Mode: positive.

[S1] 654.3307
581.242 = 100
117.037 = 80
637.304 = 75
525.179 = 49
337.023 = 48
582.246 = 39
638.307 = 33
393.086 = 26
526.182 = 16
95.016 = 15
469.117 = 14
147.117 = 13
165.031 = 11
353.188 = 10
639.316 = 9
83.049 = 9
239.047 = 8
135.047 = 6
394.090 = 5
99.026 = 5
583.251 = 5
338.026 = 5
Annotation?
Tentatively CC(C)(C)c1ccc(OP2(=O)OCC3(CO2)COP(=O)(Oc2ccc(C(C)(C)C)cc2C(C)(C)C)OC3)c(C(C)(C)C)c1 (C33H50O8P2, [M+NH4]+). A better scan would help confirm this. Elutes at 7.8 min.
Peak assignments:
83.049 = C5H7O+
147.117 = C11H15+
165.031 = C5H10O4P+
239.047 = C11H12O4P+
337.023 = C11H15O8P2+
353.188 = C19H30O4P+
393.086 = C15H23O8P2+
469.117 = C21H27O8P2+ (loss of C12H27N)
525.179 = C25H35O8P2+ (loss of C8H19N)
581.242 = C29H43O8P2+ (loss of C4H11N)
637.304 = C33H51O8P2+ (loss of NH3)
Structure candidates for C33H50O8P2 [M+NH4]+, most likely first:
60% CC(C)(C)c1ccc(OP2(=O)OCC3(CO2)COP(=O)(Oc2ccc(C(C)(C)C)cc2C(C)(C)C)OC3)c(C(C)(C)C)c1
40% other

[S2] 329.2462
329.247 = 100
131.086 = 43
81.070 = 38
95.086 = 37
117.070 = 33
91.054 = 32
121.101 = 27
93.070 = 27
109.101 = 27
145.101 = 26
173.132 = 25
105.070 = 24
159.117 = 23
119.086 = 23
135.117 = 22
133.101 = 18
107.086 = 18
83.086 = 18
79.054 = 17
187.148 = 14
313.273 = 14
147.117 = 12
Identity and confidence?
Probably FA 22:5;O, C22H34O3, as [M+H-H2O]+. Elutes at 7.9 min.
Peak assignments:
79.054 = C6H7+
81.070 = C6H9+
83.086 = C6H11+
91.054 = C7H7+
93.070 = C7H9+
95.086 = C7H11+
105.070 = C8H9+
107.086 = C8H11+
109.101 = C8H13+
117.070 = C9H9+
119.086 = C9H11+
131.086 = C10H11+ (loss of C12H22O2)
133.101 = C10H13+ (loss of C12H20O2)
145.101 = C11H13+ (loss of C11H20O2)
147.117 = C11H15+ (loss of C11H18O2)
159.117 = C12H15+ (loss of C10H18O2)
173.132 = C13H17+ (loss of C9H16O2)
187.148 = C14H19+ (loss of C8H14O2)
329.247 = C22H33O2+ precursor

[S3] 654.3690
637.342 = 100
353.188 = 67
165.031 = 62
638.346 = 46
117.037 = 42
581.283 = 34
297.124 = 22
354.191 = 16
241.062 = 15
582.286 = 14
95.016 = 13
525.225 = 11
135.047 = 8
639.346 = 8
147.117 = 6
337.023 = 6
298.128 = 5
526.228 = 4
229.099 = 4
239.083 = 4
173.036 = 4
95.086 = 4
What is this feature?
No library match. No formula scored well. Neutral losses: NH3 to 637.342. Small ions: 147.117 C11H15+. Elutes at 7.9 min.

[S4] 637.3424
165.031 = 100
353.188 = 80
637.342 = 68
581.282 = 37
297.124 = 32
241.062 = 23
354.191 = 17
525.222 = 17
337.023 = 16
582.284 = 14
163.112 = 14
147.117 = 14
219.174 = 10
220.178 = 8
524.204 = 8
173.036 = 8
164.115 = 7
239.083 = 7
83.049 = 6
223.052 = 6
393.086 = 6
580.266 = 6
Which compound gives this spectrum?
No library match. No formula scored well. Neutral losses: C4H8 to 581.282. Small ions: 147.117 C11H15+, 83.049 C5H7O+. Elutes at 7.9 min.

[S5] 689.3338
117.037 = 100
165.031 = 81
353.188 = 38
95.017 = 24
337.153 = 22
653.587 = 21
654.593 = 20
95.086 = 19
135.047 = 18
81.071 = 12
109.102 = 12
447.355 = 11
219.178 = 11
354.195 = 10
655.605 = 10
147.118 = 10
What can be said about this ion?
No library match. No formula scored well. Small ions: 95.086 C7H11+, 81.071 C6H9+. Elutes at 7.9 min.

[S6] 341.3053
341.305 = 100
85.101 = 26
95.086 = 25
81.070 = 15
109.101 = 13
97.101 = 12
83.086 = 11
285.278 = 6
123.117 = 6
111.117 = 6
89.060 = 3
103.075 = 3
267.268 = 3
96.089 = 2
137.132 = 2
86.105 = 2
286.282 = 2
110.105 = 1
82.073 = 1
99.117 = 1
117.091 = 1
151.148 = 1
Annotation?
Tentatively the lipid MG 18:0 (C21H42O4, [M+H-H2O]+). Elutes at 7.9 min.
Peak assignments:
81.070 = C6H9+
83.086 = C6H11+
85.101 = C6H13+
95.086 = C7H11+
97.101 = C7H13+
99.117 = C7H15+
103.075 = C5H11O2+
109.101 = C8H13+
111.117 = C8H15+
117.091 = C6H13O2+
137.132 = C10H17+
151.148 = C11H19+ (loss of C10H22O3)
267.268 = C18H35O+ (loss of C3H6O2)
285.278 = C18H37O2+ (loss of C3H4O)
341.305 = C21H41O3+ precursor

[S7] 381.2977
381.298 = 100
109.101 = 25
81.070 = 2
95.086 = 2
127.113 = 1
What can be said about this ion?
Tentative composition C21H42NaO4+. A better scan would help confirm this. Elutes at 7.9 min.
Peak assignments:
81.070 = C6H9+
95.086 = C7H11+
109.101 = C8H13+
381.298 = C21H42NaO4+ precursor

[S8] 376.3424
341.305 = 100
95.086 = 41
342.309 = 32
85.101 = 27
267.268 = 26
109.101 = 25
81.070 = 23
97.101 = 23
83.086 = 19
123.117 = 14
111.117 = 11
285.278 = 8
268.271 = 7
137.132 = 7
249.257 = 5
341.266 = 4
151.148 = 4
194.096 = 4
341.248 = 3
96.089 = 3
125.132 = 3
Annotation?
Probably MG 18:0, C21H42O4, as [M+NH4]+. Elutes at 7.9 min.
Peak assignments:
81.070 = C6H9+
83.086 = C6H11+
85.101 = C6H13+
95.086 = C7H11+
97.101 = C7H13+
109.101 = C8H13+
111.117 = C8H15+
137.132 = C10H17+
249.257 = C18H33+ (loss of C3H13NO4)
267.268 = C18H35O+ (loss of C3H11NO3)
285.278 = C18H37O2+ (loss of C3H9NO2)
341.305 = C21H41O3+ (loss of H2O + NH3)

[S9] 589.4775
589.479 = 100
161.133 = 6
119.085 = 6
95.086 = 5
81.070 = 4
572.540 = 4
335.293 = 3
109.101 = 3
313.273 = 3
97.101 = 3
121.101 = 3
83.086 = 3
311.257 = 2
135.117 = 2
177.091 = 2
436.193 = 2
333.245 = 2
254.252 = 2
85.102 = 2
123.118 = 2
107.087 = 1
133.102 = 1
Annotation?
C35H66NaO5+; most likely C35H66O5 as [M+Na]+. No structure assigned. Likely class: Glycerolipids. A better scan would help confirm this. Elutes at 7.9 min.
Peak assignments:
81.070 = C6H9+
83.086 = C6H11+
85.102 = C6H13+
95.086 = C7H11+
97.101 = C7H13+
109.101 = C8H13+
119.085 = C9H11+
161.133 = C12H17+
177.091 = C11H13O2+
313.273 = C19H37O3+
589.479 = C35H66NaO5+ precursor

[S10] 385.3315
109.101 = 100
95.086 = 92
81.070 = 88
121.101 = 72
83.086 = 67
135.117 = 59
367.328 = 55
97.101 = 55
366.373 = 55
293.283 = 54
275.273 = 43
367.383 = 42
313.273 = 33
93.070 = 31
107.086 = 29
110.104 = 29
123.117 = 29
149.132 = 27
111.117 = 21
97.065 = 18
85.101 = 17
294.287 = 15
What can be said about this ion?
Probably MG 20:1, C23H44O4, as [M+H]+. Elutes at 8.0 min.
Peak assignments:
81.070 = C6H9+
83.086 = C6H11+
85.101 = C6H13+
93.070 = C7H9+
95.086 = C7H11+
97.065 = C6H9O+
97.101 = C7H13+
107.086 = C8H11+
109.101 = C8H13+
111.117 = C8H15+
149.132 = C11H17+
275.273 = C20H35+ (loss of C3H10O4)
293.283 = C20H37O+ (loss of C3H8O3)
313.273 = C19H37O3+ (loss of C4H8O)

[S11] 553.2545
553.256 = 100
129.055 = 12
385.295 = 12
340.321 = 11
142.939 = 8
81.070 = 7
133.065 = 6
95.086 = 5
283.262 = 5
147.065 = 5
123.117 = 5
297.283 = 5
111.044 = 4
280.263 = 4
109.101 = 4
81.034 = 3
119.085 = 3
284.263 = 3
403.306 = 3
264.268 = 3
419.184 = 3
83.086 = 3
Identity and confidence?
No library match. No formula scored well. Small ions: 119.085 C9H11+, 109.101 C8H13+, 95.086 C7H11+, 83.086 C6H11+, 81.070 C6H9+, 81.034 C5H5O+. Elutes at 8.0 min.

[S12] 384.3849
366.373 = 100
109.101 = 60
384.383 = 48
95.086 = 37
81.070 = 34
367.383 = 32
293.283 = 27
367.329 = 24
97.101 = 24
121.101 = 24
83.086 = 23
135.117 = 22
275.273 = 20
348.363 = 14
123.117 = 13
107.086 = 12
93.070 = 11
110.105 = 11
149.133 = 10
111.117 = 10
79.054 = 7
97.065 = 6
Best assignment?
Tentative composition C24H50NO2+. Elutes at 8.0 min.
Peak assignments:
79.054 = C6H7+
81.070 = C6H9+
83.086 = C6H11+
93.070 = C7H9+
95.086 = C7H11+
97.065 = C6H9O+
97.101 = C7H13+
107.086 = C8H11+
109.101 = C8H13+
111.117 = C8H15+
149.133 = C11H17+
348.363 = C24H46N+ (loss of 2 H2O)
366.373 = C24H48NO+ (loss of H2O)
384.383 = C24H50NO2+ precursor

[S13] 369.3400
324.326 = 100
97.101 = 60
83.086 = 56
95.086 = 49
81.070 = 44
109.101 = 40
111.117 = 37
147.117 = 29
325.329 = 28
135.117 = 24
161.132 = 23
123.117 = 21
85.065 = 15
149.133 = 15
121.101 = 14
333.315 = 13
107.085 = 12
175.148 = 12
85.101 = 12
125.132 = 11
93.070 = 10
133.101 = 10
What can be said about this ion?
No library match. No formula scored well. Small ions: 161.132 C12H17+, 149.133 C11H17+, 147.117 C11H15+, 133.101 C10H13+, 125.132 C9H17+, 111.117 C8H15+, 109.101 C8H13+, 107.085 C8H11+, 97.101 C7H13+, 95.086 C7H11+, 93.070 C7H9+, 85.101 C6H13+, 85.065 C5H9O+, 83.086 C6H11+, 81.070 C6H9+. Elutes at 8.0 min.

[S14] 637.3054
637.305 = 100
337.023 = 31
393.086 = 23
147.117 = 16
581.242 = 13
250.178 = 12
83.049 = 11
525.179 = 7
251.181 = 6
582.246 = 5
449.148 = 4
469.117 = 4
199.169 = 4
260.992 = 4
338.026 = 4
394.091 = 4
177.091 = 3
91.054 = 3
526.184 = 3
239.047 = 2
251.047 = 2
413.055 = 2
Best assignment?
C33H51O8P2+; most likely C33H50O8P2 as [M+H]+. No structure assigned. Elutes at 8.0 min.
Peak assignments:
83.049 = C5H7O+
91.054 = C7H7+
147.117 = C11H15+
177.091 = C11H13O2+
199.169 = C12H23O2+
239.047 = C11H12O4P+
251.047 = C12H12O4P+
260.992 = C5H11O8P2+
337.023 = C11H15O8P2+
393.086 = C15H23O8P2+
413.055 = C17H19O8P2+
449.148 = C19H31O8P2+ (loss of C14H20)
469.117 = C21H27O8P2+ (loss of C12H24)
525.179 = C25H35O8P2+ (loss of C8H16)
581.242 = C29H43O8P2+ (loss of C4H8)
637.305 = C33H51O8P2+ precursor
Structure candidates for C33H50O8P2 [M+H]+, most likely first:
48% CC(C)(C)c1ccc(OP2(=O)OCC3(CO2)COP(=O)(Oc2ccc(C(C)(C)C)cc2C(C)(C)C)OC3)c(C(C)(C)C)c1
52% other

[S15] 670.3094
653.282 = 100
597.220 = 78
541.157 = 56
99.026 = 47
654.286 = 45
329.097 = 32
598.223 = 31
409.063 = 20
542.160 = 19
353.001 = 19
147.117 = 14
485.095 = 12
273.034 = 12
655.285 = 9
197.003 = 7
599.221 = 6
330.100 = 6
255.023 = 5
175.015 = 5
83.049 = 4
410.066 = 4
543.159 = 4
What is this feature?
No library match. No formula scored well. Neutral losses: NH3 to 653.282. Small ions: 147.117 C11H15+. Elutes at 8.0 min.

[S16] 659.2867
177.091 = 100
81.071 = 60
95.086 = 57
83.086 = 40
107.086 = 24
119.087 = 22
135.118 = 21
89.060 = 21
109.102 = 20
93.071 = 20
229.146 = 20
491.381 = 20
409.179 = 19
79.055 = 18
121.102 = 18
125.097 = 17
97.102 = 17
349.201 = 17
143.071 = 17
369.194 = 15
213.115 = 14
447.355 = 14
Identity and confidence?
Tentatively CC(C)(C)c1ccc(OP2(=O)OCC3(CO2)COP(=O)(Oc2ccc(C(C)(C)C)cc2C(C)(C)C)OC3)c(C(C)(C)C)c1 (C33H50O8P2, [M+Na]+). This ion alone may not settle the call. Elutes at 8.0 min.
Peak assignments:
79.055 = C6H7+
81.071 = C6H9+
83.086 = C6H11+
93.071 = C7H9+
95.086 = C7H11+
107.086 = C8H11+
109.102 = C8H13+
119.087 = C9H11+
177.091 = C11H13O2+
349.201 = C20H29O5+

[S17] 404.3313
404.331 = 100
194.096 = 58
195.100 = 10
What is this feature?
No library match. Candidate ion formulas, none certain: C29H42N+ (80% of fragment height). Elutes at 8.1 min.

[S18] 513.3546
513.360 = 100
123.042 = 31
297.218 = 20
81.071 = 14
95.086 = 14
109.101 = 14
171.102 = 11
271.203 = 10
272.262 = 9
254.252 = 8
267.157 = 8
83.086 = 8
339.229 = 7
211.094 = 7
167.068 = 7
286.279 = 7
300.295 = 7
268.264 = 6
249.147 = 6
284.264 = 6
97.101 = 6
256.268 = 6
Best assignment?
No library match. No formula scored well. Small ions: 109.101 C8H13+, 97.101 C7H13+, 95.086 C7H11+, 83.086 C6H11+, 81.071 C6H9+. Elutes at 8.1 min.

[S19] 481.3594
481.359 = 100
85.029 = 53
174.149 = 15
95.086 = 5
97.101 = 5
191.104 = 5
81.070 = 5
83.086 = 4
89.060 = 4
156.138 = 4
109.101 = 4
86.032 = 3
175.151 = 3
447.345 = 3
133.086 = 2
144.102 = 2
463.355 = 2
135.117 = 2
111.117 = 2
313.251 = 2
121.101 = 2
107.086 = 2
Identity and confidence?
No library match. No formula scored well. Small ions: 109.101 C8H13+, 97.101 C7H13+, 95.086 C7H11+, 89.060 C4H9O2+, 85.029 C4H5O2+, 83.086 C6H11+, 81.070 C6H9+. Elutes at 8.1 min.

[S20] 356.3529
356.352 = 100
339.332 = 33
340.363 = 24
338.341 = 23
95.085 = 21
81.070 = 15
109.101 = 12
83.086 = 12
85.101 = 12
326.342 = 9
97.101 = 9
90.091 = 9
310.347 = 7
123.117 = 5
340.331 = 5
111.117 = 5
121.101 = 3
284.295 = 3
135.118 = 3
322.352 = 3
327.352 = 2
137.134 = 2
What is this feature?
Composition C22H46NO2+; not identified further. Elutes at 8.1 min.
Peak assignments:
81.070 = C6H9+
83.086 = C6H11+
85.101 = C6H13+
90.091 = C4H12NO+
95.085 = C7H11+
97.101 = C7H13+
109.101 = C8H13+
111.117 = C8H15+
284.295 = C18H38NO+ (loss of C4H8O)
310.347 = C21H44N+ (loss of CH2O2)
326.342 = C21H44NO+ (loss of CH2O)
338.341 = C22H44NO+ (loss of H2O)
356.352 = C22H46NO2+ precursor

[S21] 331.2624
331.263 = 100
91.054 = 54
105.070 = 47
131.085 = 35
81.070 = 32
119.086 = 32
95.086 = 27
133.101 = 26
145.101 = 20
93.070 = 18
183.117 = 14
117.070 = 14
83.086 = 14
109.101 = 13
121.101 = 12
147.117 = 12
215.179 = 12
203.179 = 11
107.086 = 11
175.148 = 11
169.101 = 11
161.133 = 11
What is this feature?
C22H35O2+; most likely C22H34O2 as [M+H]+. No structure assigned. Likely class: Fatty Acyls. Elutes at 8.2 min.
Peak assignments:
81.070 = C6H9+
83.086 = C6H11+
91.054 = C7H7+
93.070 = C7H9+
95.086 = C7H11+
105.070 = C8H9+
107.086 = C8H11+
109.101 = C8H13+
117.070 = C9H9+
119.086 = C9H11+
131.085 = C10H11+
133.101 = C10H13+ (loss of C12H22O2)
145.101 = C11H13+ (loss of C11H22O2)
147.117 = C11H15+ (loss of C11H20O2)
161.133 = C12H17+ (loss of C10H18O2)
169.101 = C13H13+ (loss of C9H22O2)
175.148 = C13H19+ (loss of C9H16O2)
203.179 = C15H23+ (loss of C7H12O2)
215.179 = C16H23+ (loss of C6H12O2)
331.263 = C22H35O2+ precursor

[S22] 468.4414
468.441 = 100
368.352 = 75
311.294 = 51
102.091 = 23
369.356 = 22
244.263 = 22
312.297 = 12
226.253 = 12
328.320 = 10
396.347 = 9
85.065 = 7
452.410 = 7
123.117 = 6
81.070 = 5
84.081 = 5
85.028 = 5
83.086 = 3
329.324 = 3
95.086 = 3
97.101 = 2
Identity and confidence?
[M+H]+ of C29H57NO3; a weak lead is CCCCCCCCCCCCCCCCCC(=O)OCCN1C(C)(C)CC(O)CC1(C)C or something close to it. Likely class: Fatty Acyls. Elutes at 8.2 min.
Peak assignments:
81.070 = C6H9+
84.081 = C5H10N+
85.028 = C4H5O2+
85.065 = C5H9O+
102.091 = C5H12NO+
226.253 = C15H32N+
244.263 = C15H34NO+
311.294 = C20H39O2+ (loss of C9H19NO)
328.320 = C20H42NO2+ (loss of C9H16O)
368.352 = C23H46NO2+ (loss of C6H12O)
396.347 = C24H46NO3+ (loss of C5H12)
452.410 = C28H54NO3+ (loss of CH4)
468.441 = C29H58NO3+ precursor
Structure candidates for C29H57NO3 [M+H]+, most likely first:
59% CCCCCCCCCCCCCCCCCC(=O)OCCN1C(C)(C)CC(O)CC1(C)C
41% other

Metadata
Organisms in the study include: Homo sapiens, Propionibacterium acnes
Mass spectrometer: Q Exactive
Preparation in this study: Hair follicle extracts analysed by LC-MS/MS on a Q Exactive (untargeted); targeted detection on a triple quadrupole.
Project: hair follicles propimycin detection
Keywords: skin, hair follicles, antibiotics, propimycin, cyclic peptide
